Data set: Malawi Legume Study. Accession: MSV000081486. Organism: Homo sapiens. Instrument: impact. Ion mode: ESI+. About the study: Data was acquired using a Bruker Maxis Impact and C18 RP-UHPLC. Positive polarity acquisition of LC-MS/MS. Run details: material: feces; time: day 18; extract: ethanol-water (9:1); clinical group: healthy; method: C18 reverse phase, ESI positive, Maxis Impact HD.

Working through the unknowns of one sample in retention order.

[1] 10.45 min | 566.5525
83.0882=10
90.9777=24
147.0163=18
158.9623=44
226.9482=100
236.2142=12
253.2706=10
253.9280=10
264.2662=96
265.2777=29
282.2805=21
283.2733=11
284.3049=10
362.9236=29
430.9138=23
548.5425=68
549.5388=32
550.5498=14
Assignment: Composition C36H72NO3+; not identified further. Some main peaks are unassigned, so the spectrum may be mixed.

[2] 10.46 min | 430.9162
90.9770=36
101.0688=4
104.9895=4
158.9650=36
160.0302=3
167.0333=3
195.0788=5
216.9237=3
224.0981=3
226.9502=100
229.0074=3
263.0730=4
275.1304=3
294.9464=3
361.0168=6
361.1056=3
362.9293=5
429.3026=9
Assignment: Reads as inorganic or metal-containing ion.

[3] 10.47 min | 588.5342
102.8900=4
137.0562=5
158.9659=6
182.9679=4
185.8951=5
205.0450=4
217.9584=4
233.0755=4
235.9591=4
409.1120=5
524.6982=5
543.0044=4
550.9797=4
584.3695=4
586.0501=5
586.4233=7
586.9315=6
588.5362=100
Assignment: Tentative composition C38H70NO3+. A better scan would help confirm this.

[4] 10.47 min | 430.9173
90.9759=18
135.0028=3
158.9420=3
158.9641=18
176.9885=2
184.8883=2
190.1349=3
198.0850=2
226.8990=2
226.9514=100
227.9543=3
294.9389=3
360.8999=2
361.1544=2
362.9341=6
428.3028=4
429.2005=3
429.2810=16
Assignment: Reads as inorganic or metal-containing ion.

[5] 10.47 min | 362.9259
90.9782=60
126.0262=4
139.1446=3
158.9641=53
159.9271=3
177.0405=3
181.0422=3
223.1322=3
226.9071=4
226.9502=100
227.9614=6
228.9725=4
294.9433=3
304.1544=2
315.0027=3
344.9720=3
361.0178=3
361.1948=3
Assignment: Reads as inorganic or metal-containing ion.

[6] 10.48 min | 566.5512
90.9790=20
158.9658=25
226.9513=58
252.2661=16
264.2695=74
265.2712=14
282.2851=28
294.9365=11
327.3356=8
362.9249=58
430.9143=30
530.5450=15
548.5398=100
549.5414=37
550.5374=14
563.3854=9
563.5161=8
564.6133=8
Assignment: Composition C36H72NO3+; not identified further. A better scan would help confirm this. Some main peaks are unassigned, so the spectrum may be mixed.

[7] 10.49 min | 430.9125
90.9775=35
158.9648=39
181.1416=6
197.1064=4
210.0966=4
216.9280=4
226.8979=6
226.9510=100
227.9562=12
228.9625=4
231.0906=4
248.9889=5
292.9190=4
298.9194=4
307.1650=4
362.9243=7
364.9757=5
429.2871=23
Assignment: Reads as inorganic or metal-containing ion.

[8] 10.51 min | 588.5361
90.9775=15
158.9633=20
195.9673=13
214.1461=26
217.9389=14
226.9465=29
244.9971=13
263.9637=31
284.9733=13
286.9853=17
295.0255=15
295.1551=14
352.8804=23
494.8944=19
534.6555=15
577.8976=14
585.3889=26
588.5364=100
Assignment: Tentative composition C38H70NO3+. A better scan would help confirm this.
